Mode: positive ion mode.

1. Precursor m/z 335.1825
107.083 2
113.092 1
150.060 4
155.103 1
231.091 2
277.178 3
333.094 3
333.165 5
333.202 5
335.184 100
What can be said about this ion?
Best ion formula, uncertain: C17H28NaO5+. Another ion of the same compound would help confirm this. Eluted at 3.3 min.

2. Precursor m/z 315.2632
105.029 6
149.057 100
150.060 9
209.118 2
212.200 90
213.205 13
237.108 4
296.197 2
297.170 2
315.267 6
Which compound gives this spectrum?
Ion formula C17H35N2O3+; adduct and structure open. A better scan would help confirm this. Much of the strong signal is not assigned to this ion. Eluted at 3.3 min.

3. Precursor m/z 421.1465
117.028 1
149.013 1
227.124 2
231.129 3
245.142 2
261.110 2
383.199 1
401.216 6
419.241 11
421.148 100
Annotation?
Ion formula C19H26NaO9+; adduct and structure open. Another ion of the same compound would help confirm this. Eluted at 3.3 min.

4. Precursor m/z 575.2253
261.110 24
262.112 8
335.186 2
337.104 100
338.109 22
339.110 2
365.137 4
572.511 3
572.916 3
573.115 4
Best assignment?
Best ion formula, uncertain: C31H36NaO9+. Eluted at 3.3 min.

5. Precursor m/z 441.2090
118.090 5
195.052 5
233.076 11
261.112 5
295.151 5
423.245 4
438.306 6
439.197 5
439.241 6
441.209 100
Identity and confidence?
Ion formula C20H34NaO9+; adduct and structure open. A better scan would help confirm this. Eluted at 3.3 min.

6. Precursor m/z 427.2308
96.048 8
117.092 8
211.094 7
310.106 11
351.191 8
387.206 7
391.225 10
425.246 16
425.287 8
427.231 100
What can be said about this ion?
Ion formula C20H36NaO8+; adduct and structure open. Another ion of the same compound would help confirm this. Eluted at 3.4 min.

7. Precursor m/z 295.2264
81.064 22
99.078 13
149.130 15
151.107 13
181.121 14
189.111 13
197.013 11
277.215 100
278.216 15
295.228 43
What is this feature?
Ion formula C18H31O3+; adduct and structure open. Eluted at 3.4 min.

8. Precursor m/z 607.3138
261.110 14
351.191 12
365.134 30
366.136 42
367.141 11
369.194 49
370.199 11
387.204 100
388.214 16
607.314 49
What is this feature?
Best ion formula, uncertain: C33H43N4O7+. A better scan would help confirm this. Eluted at 3.4 min.

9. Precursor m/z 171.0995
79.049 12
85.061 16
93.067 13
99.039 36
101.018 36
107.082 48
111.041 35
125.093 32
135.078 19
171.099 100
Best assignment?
Ion formula C9H15O3+; adduct and structure open. A better scan would help confirm this. Much of the strong signal is not assigned to this ion. Eluted at 3.4 min.

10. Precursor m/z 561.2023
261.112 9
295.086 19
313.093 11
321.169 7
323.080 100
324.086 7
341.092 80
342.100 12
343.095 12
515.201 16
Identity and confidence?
Best ion formula, uncertain: C29H29F4N2O5+. A better scan would help confirm this. Eluted at 3.4 min.

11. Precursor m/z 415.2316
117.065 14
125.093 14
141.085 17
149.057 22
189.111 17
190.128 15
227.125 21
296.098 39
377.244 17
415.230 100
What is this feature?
Best ion formula, uncertain: C21H35O8+. A better scan would help confirm this. Much of the strong signal is not assigned to this ion. Eluted at 3.4 min.

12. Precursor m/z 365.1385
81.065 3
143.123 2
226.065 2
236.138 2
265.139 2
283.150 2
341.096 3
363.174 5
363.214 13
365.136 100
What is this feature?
Best ion formula, uncertain: C20H22NaO5+. Another ion of the same compound would help confirm this. Eluted at 3.5 min.

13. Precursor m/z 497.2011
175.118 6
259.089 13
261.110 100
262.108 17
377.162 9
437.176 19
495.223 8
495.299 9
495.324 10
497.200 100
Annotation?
Best ion formula, uncertain: C22H34NaO11+. A better scan would help confirm this. Eluted at 3.5 min.
Fragment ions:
  377.162 C20H25O7+ (loss of C2H9NaO4)
  437.176 C20H30NaO9+ (loss of C2H4O2)
  497.200 precursor

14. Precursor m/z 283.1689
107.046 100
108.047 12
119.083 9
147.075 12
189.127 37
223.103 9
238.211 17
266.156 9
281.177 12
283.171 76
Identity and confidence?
Best ion formula, uncertain: C19H23O2+. A better scan would help confirm this. Much of the strong signal is not assigned to this ion. Eluted at 3.5 min.

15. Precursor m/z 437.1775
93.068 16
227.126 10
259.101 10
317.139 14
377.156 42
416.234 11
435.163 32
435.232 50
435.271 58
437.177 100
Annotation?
Best ion formula, uncertain: C20H30NaO9+. A better scan would help confirm this. Eluted at 3.5 min.

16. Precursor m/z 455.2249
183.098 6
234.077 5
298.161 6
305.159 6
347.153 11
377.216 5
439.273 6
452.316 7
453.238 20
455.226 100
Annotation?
Ion formula C21H36NaO9+; adduct and structure open. Another ion of the same compound would help confirm this. Eluted at 3.5 min.

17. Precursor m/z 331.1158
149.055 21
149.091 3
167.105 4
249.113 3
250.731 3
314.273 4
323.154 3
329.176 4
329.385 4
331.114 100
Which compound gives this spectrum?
Ion formula C18H19O6+; adduct and structure open. A better scan would help confirm this. Eluted at 3.5 min.

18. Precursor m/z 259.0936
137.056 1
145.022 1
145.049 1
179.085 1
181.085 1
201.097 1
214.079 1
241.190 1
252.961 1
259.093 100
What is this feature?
Best ion formula, uncertain: C13H16NaO4+. A better scan would help confirm this. Eluted at 3.5 min.

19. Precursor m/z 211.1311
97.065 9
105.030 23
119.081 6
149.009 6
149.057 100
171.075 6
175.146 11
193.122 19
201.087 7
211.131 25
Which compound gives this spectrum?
Ion formula C12H19O3+; adduct and structure open. A better scan would help confirm this. Much of the strong signal is not assigned to this ion. Eluted at 3.5 min.

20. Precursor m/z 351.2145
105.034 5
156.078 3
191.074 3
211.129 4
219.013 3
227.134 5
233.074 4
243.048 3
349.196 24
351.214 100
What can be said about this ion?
Best ion formula, uncertain: C20H31O5+. A better scan would help confirm this. Eluted at 3.5 min.

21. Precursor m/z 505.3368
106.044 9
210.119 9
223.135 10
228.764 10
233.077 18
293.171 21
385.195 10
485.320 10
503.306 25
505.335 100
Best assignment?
Best ion formula, uncertain: C24H50NaO9+. Another ion of the same compound would help confirm this. Eluted at 3.6 min.

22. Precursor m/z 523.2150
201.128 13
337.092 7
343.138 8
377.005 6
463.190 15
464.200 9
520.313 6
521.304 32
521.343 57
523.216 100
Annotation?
Best ion formula, uncertain: C24H36NaO11+. A better scan would help confirm this. Eluted at 3.6 min.

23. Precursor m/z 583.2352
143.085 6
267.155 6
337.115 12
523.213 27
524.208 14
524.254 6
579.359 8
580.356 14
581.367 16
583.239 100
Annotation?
Best ion formula, uncertain: C26H40NaO13+. A better scan would help confirm this. Eluted at 3.6 min.

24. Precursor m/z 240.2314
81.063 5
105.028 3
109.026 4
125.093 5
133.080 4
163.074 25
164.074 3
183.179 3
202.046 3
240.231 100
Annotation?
Best ion formula, uncertain: C15H30NO+. Possibly formed in the source. Eluted at 3.6 min.

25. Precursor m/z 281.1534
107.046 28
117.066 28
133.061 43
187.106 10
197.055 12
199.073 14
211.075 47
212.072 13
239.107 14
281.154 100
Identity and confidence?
Best ion formula, uncertain: C19H21O2+. A better scan would help confirm this. Eluted at 3.6 min.

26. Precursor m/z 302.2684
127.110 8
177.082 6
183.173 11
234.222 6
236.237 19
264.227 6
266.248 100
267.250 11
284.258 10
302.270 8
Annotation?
Tentatively the lipid SPB 17:1;O3 (C17H35NO3, [M+H]+). Eluted at 3.7 min.
Fragment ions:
  127.110 C8H15O+ (loss of C9H21NO2)
  183.173 C12H23O+ (loss of C5H13NO2)
  234.222 C16H28N+ (loss of CH8O3)
  236.237 C16H30N+ (loss of CH6O3)
  266.248 C17H32NO+ (loss of 2 H2O)
  284.258 C17H34NO2+ (loss of H2O)
  302.270 precursor

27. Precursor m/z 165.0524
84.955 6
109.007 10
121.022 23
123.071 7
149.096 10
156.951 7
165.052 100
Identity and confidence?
Best ion formula, uncertain: C7H10NaO3+. A better scan would help confirm this. Eluted at 3.7 min.

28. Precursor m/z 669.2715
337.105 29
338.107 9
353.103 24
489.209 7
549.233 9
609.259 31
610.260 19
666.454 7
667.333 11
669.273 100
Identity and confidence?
Mass differences fit C6H12O6 to 489.209. No confident formula. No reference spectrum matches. Eluted at 3.7 min.

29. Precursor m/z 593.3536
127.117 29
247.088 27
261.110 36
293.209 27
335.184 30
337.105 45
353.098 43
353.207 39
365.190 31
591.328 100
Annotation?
Best ion formula, uncertain: C29H53O12+. Another ion of the same compound would help confirm this. Much of the strong signal is not assigned to this ion. Eluted at 3.7 min.

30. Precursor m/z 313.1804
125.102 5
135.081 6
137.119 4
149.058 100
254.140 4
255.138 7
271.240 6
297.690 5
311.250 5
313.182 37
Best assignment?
C20H25O3+; most likely C20H24O3 as [M+H]+. No structure assigned. Eluted at 3.7 min.
Fragment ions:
  135.081 C9H11O+ (loss of C11H14O2)
  149.058 C9H9O2+ (loss of C11H16O)
  255.138 C17H19O2+ (loss of C3H6O)

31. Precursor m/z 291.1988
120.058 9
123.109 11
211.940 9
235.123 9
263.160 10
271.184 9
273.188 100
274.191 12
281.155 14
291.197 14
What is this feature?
C15H31O3S+; most likely C15H30O3S as [M+H]+. No structure assigned. A better scan would help confirm this. Eluted at 3.7 min.
Fragment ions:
  273.188 C15H29O2S+ (loss of H2O)
  291.197 precursor

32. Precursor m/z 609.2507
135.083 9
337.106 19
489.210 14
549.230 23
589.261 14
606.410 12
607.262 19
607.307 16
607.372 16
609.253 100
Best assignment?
Best ion formula, uncertain: C28H42NaO13+. A better scan would help confirm this. Eluted at 3.7 min.

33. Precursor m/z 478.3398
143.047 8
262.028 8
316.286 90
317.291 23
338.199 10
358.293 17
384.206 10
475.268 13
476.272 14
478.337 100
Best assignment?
Tentatively the lipid HexCer 18:0;O2 (C24H47NO8, [M+H]+). A better scan would help confirm this. Eluted at 3.7 min.
Fragment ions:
  143.047 C10H7O+
  316.286 C18H38NO3+ (loss of C6H10O5)
  358.293 C20H40NO4+ (loss of C4H8O4)
  478.337 precursor

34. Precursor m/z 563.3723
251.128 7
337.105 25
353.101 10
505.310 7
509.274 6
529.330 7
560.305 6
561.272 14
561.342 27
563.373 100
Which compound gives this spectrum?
Best ion formula, uncertain: C27H56NaO10+. Another ion of the same compound would help confirm this. Eluted at 3.7 min.

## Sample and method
Sample origin: Homo sapiens
MS platform: maXis
Clinical group: healthy
Material: skin
Project: DrugMetabolism
MassIVE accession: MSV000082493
